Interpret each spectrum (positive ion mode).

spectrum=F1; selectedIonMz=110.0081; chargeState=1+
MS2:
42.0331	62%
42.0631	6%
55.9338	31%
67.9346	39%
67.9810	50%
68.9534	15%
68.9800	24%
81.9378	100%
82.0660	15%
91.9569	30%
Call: Reads as inorganic or metal-containing ion. RT 248 s.

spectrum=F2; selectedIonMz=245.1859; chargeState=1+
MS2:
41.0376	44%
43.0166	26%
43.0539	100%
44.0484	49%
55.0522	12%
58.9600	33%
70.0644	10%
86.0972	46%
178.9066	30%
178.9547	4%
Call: C12H25N2O3+; most likely C12H24N2O3 as [M+H]+. No structure assigned. Likely class: Carboxylic acids and derivatives. This scan alone may not settle the call. RT 213 s.
Fragment ions: 70.0644 C4H8N+; 44.0484 C2H6N+; 43.0539 C3H7+; 41.0376 C3H5+
Ranked candidates for C12H24N2O3 [M+H]+: Leucylleucine, CC(C)CC(N)C(=O)NC(CC(C)C)C(=O)O, p=0.27; H-Leu-Ile-OH, CCC(C)C(NC(=O)C(N)CC(C)C)C(=O)O, p=0.04; H-Ile-Leu-OH, CCC(C)C(N)C(=O)NC(CC(C)C)C(=O)O, p=0.03; something else, p=0.66

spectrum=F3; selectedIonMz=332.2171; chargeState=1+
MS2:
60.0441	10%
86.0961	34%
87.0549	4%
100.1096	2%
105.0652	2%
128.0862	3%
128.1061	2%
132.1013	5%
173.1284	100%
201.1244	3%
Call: Tentatively Ser-Ile-Leu, CCC(C)C(NC(=O)C(N)CO)C(=O)NC(CC(C)C)C(=O)O or a related isomer (C15H29N3O5, [M+H]+). Likely class: Carboxylic acids and derivatives. RT 229 s.
Fragment ions: 173.1284 C8H17N2O2+; 132.1013 C6H14NO2+; 87.0549 C3H7N2O+; 86.0961 C5H12N+; 60.0441 C2H6NO+
Ranked candidates for C15H29N3O5 [M+H]+: Ser-Ile-Ile, CCC(C)C(NC(=O)C(NC(=O)C(N)CO)C(C)CC)C(=O)O, p=0.16; Ser-Ile-Leu, CCC(C)C(NC(=O)C(N)CO)C(=O)NC(CC(C)C)C(=O)O, p=0.10; Ser-Leu-Leu, CC(C)CC(NC(=O)C(CC(C)C)NC(=O)C(N)CO)C(=O)O, p=0.04; Ser-Leu-Ile, CCC(C)C(NC(=O)C(CC(C)C)NC(=O)C(N)CO)C(=O)O, p=0.04; something else, p=0.66

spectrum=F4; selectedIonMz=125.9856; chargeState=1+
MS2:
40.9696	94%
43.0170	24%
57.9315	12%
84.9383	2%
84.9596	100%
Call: Reads as inorganic or metal-containing ion. This scan alone may not settle the call. RT 335 s.

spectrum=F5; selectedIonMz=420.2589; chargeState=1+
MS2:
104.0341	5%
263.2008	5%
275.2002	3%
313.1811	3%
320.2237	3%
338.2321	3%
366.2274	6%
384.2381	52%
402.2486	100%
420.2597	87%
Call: C20H38NO8+; most likely C20H37NO8 as [M+H]+. No structure assigned. This scan alone may not settle the call. RT 284 s.
Fragment ions: 420.2597 C20H38NO8+ (precursor); 402.2486 C20H36NO7+; 384.2381 C20H34NO6+; 366.2274 C20H32NO5+; 263.2008 C17H27O2+; 104.0341 C3H6NO3+

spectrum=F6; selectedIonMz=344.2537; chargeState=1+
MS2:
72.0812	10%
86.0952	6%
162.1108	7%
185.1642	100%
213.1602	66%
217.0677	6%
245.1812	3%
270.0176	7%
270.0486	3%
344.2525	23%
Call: Tentatively Val-Leu-Ile, CCC(C)C(NC(=O)C(CC(C)C)NC(=O)C(N)C(C)C)C(=O)O or a related isomer (C17H33N3O4, [M+H]+). Likely class: Polypeptides. This scan alone may not settle the call. RT 251 s.
Fragment ions: 344.2525 C17H34N3O4+ (precursor); 213.1602 C11H21N2O2+; 185.1642 C10H21N2O+; 86.0952 C5H12N+; 72.0812 C4H10N+
Ranked candidates for C17H33N3O4 [M+H]+: Val-Ile-Ile, CCC(C)C(NC(=O)C(NC(=O)C(N)C(C)C)C(C)CC)C(=O)O, p=0.05; Val-Ile-Leu, CCC(C)C(NC(=O)C(N)C(C)C)C(=O)NC(CC(C)C)C(=O)O, p=0.04; Val-Leu-Ile, CCC(C)C(NC(=O)C(CC(C)C)NC(=O)C(N)C(C)C)C(=O)O, p=0.03; something else, p=0.88

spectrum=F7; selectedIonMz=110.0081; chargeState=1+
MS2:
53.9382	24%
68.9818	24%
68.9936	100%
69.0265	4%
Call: Reads as inorganic or metal-containing ion. This scan alone may not settle the call. RT 221 s.

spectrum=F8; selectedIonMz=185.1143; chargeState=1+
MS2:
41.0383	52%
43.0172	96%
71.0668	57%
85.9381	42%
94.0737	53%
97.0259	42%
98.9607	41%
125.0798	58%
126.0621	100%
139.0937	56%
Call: Reads as inorganic or metal-containing ion. This scan alone may not settle the call. RT 327 s.

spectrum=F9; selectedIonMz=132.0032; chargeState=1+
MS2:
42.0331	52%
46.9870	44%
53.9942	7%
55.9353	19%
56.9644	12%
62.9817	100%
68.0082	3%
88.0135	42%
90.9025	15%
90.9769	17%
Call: Reads as inorganic or metal-containing ion. RT 290 s.

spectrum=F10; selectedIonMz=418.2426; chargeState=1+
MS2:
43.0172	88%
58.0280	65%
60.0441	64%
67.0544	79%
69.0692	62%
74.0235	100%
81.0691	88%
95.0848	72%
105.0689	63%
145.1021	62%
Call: Ion formula probably C20H36NO8+. RT 297 s.
Fragment ions: 105.0689 C8H9+; 95.0848 C7H11+; 81.0691 C6H9+; 69.0692 C5H9+; 67.0544 C5H7+; 43.0172 C2H3O+

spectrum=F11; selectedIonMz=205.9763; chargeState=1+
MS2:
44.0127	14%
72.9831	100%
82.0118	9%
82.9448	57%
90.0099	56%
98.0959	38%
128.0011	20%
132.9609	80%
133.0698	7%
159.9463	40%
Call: C7H6Cl2NO2+; most likely C7H5Cl2NO2 as [M+H]+. No structure assigned. Likely class: Benzene and substituted derivatives. RT 253 s.
Fragment ions: 159.9463 C6H2Cl2O+•; 132.9609 C5H3Cl2+; 128.0011 C6H5ClO+•; 90.0099 C3H5ClN+; 82.9448 CHCl2+; 72.9831 C3H2Cl+; 44.0127 CH2NO+
Ranked candidates for C7H5Cl2NO2 [M+H]+: Chloramben, Nc1cc(Cl)cc(C(=O)O)c1Cl, p=0.38; 5,6-dichloro-4-methylpyridine-3-carboxylic acid, Cc1c(C(=O)O)cnc(Cl)c1Cl, p=0.07; something else, p=0.55

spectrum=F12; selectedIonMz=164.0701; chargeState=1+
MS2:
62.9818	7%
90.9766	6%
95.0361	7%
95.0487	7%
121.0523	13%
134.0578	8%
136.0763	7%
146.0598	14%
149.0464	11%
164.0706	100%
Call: C9H10NO2+; most likely C9H9NO2 as [M+H]+. No structure assigned. RT 233 s.
Fragment ions: 164.0706 C9H10NO2+ (precursor); 149.0464 C8H7NO2+•; 146.0598 C9H8NO+; 136.0763 C8H10NO+; 121.0523 C7H7NO+•; 95.0487 C6H7O+; 95.0361 C5H5NO+•
Ranked candidates: 4-(4-oxo-1H-pyridin-2-yl)but-3-enal, O=CCC=Cc1cc(=O)cc[nH]1 as [M+H]+, p=0.07; 1,6,7,8-tetrahydroquinoline-2,5-dione, O=C1CCCc2[nH]c(=O)ccc21 as [M+H]+, p=0.06; Adrenalone, CNCC(=O)c1ccc(O)c(O)c1 as [M+H-H2O]+, p=0.04; something else, p=0.83

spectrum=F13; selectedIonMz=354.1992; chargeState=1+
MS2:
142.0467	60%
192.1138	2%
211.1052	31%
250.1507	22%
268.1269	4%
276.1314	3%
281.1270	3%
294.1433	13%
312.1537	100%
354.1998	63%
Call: Ion formula probably C15H29N3NaO5+. RT 259 s.
Fragment ions: 354.1998 C15H29N3NaO5+ (precursor); 211.1052 C8H16N2NaO3+; 142.0467 C4H9NNaO3+

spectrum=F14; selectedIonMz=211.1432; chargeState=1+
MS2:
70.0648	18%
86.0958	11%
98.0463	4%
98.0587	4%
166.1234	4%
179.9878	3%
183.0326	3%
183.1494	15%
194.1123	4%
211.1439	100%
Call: Tentatively Cyclo(proline-leucine), CC(C)CC1NC(=O)C2CCCN2C1=O or a related isomer (C11H18N2O2, [M+H]+). Likely class: Carboxylic acids and derivatives. RT 261 s.
Fragment ions: 211.1439 C11H19N2O2+ (precursor); 183.1494 C10H19N2O+; 86.0958 C5H12N+; 70.0648 C4H8N+
Ranked candidates for C11H18N2O2 [M+H]+: Cyclo(proline-leucine), CC(C)CC1NC(=O)C2CCCN2C1=O, p=0.42; CCCCC1NC(=O)C2CCCN2C1=O, p=0.03; something else, p=0.55

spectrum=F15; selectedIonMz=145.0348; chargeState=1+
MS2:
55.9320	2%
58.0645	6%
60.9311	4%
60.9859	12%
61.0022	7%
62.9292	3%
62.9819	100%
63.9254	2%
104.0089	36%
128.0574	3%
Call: Reads as inorganic or metal-containing ion. This scan alone may not settle the call. RT 225 s.

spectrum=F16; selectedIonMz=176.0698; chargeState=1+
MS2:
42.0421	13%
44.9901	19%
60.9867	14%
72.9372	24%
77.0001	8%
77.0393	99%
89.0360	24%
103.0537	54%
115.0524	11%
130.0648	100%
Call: C10H10NO2+; most likely C10H9NO2 as [M+H]+. No structure assigned. RT 337 s.
Fragment ions: 130.0648 C9H8N+; 103.0537 C8H7+; 77.0393 C6H5+

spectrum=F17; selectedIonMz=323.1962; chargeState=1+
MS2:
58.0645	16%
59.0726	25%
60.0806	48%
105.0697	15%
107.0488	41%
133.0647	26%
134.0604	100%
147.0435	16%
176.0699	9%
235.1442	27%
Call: Ion formula probably C17H27N2O4+. RT 274 s.
Fragment ions: 235.1442 C13H19N2O2+; 176.0699 C10H10NO2+; 147.0435 C9H7O2+; 134.0604 C8H8NO+; 133.0647 C9H9O+; 107.0488 C7H7O+; 105.0697 C8H9+; 60.0806 C3H10N+; 58.0645 C3H8N+
Ranked candidates for C17H27N2O4 [M]+: CC(C)OC(=O)C(Cc1ccc(O)cc1)NC(=O)C[N+](C)(C)C (in silico), p=0.10; something else, p=0.90

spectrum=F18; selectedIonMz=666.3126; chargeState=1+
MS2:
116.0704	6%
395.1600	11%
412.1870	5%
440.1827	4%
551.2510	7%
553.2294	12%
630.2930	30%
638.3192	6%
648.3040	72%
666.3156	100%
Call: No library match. No confident formula. Neutral losses: 2 H2O to 630.2930. Small ions: 116.0704 C5H10NO2+. RT 272 s.

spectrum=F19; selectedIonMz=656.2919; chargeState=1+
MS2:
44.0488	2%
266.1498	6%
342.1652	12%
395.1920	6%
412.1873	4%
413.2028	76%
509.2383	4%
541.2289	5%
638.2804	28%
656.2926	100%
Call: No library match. Ranked ion formulas (unconfirmed): C35H43N3NaO8+ 0.14. Neutral losses: H2O to 638.2804. RT 349 s.

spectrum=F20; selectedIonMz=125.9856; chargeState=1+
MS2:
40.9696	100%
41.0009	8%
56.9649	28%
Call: Reads as inorganic or metal-containing ion. RT 369 s.

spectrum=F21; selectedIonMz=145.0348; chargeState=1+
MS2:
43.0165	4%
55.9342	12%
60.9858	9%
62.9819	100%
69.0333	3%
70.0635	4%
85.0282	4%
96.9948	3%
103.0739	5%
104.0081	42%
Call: Reads as inorganic or metal-containing ion. This scan alone may not settle the call. RT 251 s.

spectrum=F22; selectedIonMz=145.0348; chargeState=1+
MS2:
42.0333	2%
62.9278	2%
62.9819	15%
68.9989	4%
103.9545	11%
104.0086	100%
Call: Reads as inorganic or metal-containing ion. This scan alone may not settle the call. RT 328 s.

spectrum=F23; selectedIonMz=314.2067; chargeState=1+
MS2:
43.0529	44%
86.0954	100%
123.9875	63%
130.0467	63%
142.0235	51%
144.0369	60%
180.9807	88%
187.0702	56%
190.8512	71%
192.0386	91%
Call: Ion formula probably C15H28N3O4+. Some main peaks are unassigned, so the spectrum may be mixed. RT 259 s.

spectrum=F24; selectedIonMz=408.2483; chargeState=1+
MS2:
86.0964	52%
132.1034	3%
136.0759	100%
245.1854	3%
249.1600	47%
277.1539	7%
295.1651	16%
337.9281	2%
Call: Tentatively Tyr-Leu-Ile, CCC(C)C(NC(=O)C(CC(C)C)NC(=O)C(N)Cc1ccc(O)cc1)C(=O)O or a related isomer (C21H33N3O5, [M+H]+). RT 278 s.
Fragment ions: 295.1651 C15H23N2O4+; 277.1539 C15H21N2O3+; 249.1600 C14H21N2O2+; 136.0759 C8H10NO+; 86.0964 C5H12N+
Ranked candidates for C21H33N3O5 [M+H]+: Tyr-Leu-Leu, CC(C)CC(NC(=O)C(CC(C)C)NC(=O)C(N)Cc1ccc(O)cc1)C(=O)O, p=0.04; Tyr-Leu-Ile, CCC(C)C(NC(=O)C(CC(C)C)NC(=O)C(N)Cc1ccc(O)cc1)C(=O)O, p=0.04; Neurotensin 11-13, CCC(C)C(NC(=O)C(N)Cc1ccc(O)cc1)C(=O)NC(CC(C)C)C(=O)O, p=0.03; Leu-Tyr-Ile, CCC(C)C(NC(=O)C(Cc1ccc(O)cc1)NC(=O)C(N)CC(C)C)C(=O)O, p=0.03; something else, p=0.86

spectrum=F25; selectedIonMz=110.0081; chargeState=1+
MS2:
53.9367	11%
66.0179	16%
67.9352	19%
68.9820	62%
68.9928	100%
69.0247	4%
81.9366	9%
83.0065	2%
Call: Ion formula probably CH4NO5+. Some main peaks are unassigned, so the spectrum may be mixed. RT 282 s.

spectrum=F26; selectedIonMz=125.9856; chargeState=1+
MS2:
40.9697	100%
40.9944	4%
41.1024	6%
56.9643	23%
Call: Reads as inorganic or metal-containing ion. This scan alone may not settle the call. RT 275 s.

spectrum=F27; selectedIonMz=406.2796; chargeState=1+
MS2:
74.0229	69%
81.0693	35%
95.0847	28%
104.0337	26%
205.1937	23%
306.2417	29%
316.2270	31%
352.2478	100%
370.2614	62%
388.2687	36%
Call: Ion formula probably C20H40NO7+. RT 285 s.
Fragment ions: 388.2687 C20H38NO6+; 352.2478 C20H34NO4+; 316.2270 C20H30NO2+; 306.2417 C19H32NO2+; 205.1937 C15H25+; 104.0337 C3H6NO3+; 95.0847 C7H11+; 81.0693 C6H9+; 74.0229 C2H4NO2+

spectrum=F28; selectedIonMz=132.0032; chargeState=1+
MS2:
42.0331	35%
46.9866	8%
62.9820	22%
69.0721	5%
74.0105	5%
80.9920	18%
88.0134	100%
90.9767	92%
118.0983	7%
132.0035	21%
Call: Probably not a sample metabolite as such: salt cluster ion, C3H4NO2Na2+. This scan alone may not settle the call. RT 229 s.

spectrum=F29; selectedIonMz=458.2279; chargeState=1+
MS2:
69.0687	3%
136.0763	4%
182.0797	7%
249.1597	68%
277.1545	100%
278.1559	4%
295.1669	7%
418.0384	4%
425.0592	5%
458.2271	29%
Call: Tentatively Tyr-Leu-Tyr, CC(C)CC(NC(=O)C(N)Cc1ccc(O)cc1)C(=O)NC(Cc1ccc(O)cc1)C(=O)O or a related isomer (C24H31N3O6, [M+H]+). RT 218 s.
Fragment ions: 458.2271 C24H32N3O6+ (precursor); 277.1545 C15H21N2O3+; 249.1597 C14H21N2O2+; 182.0797 C9H12NO3+
Ranked candidates for C24H31N3O6 [M+H]+: Tyr-Leu-Tyr, CC(C)CC(NC(=O)C(N)Cc1ccc(O)cc1)C(=O)NC(Cc1ccc(O)cc1)C(=O)O, p=0.18; Tyr-Ile-Tyr, CCC(C)C(NC(=O)C(N)Cc1ccc(O)cc1)C(=O)NC(Cc1ccc(O)cc1)C(=O)O, p=0.07; Leu-Tyr-Tyr, CC(C)CC(N)C(=O)NC(Cc1ccc(O)cc1)C(=O)NC(Cc1ccc(O)cc1)C(=O)O, p=0.07; Ile-Tyr-Tyr, CCC(C)C(N)C(=O)NC(Cc1ccc(O)cc1)C(=O)NC(Cc1ccc(O)cc1)C(=O)O, p=0.04; something else, p=0.64

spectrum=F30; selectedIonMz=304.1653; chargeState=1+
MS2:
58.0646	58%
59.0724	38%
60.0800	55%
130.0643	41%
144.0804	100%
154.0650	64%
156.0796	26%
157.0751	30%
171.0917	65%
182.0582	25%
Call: Ion formula C16H22N3O3+; adduct and structure open. This scan alone may not settle the call. RT 224 s.
Fragment ions: 171.0917 C11H11N2+; 157.0751 C10H9N2+; 156.0796 C11H10N+; 154.0650 C11H8N+; 144.0804 C10H10N+; 130.0643 C9H8N+; 60.0800 C3H10N+; 58.0646 C3H8N+
Ranked candidates for C16H22N3O3 [M]+: C[N+](C)(C)CC(=O)NC(Cc1c[nH]c2ccccc12)C(=O)O (in silico), p=0.20; something else, p=0.80

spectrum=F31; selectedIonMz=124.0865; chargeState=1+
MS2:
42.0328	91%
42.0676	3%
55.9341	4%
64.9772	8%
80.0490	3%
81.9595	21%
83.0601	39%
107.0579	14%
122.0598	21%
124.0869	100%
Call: Ion formula C6H10N3+; adduct and structure open. This scan alone may not settle the call. RT 248 s.
Fragment ions: 124.0869 C6H10N3+ (precursor); 83.0601 C4H7N2+; 42.0328 C2H4N+

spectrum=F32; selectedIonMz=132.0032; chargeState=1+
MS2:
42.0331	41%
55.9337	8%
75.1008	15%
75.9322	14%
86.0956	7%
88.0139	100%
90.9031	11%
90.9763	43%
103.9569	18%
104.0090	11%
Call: Reads as inorganic or metal-containing ion. This scan alone may not settle the call. RT 364 s.

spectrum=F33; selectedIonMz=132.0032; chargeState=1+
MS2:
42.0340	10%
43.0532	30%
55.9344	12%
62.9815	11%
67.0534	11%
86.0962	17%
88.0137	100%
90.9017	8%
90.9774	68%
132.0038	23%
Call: Probably not a sample metabolite as such: salt cluster ion, C3H4NO2Na2+. This scan alone may not settle the call. RT 328 s.

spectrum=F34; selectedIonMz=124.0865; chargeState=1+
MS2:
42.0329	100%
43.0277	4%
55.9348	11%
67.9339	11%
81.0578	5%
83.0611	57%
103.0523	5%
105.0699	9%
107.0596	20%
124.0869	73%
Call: Ion formula C6H10N3+; adduct and structure open. This scan alone may not settle the call. RT 317 s.
Fragment ions: 124.0869 C6H10N3+ (precursor); 107.0596 C6H7N2+; 42.0329 C2H4N+

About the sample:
Organism: Aspergillus section Flavi
MS platform: Agilent Quadrupole Time-of-Flight LC/MS
Preparation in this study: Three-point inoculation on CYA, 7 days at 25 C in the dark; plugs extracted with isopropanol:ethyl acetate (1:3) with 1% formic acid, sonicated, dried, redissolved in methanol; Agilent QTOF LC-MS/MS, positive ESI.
Material: agar culture plugs
Time: 7 days
Medium: Czapek yeast agar (CYA)
Extract: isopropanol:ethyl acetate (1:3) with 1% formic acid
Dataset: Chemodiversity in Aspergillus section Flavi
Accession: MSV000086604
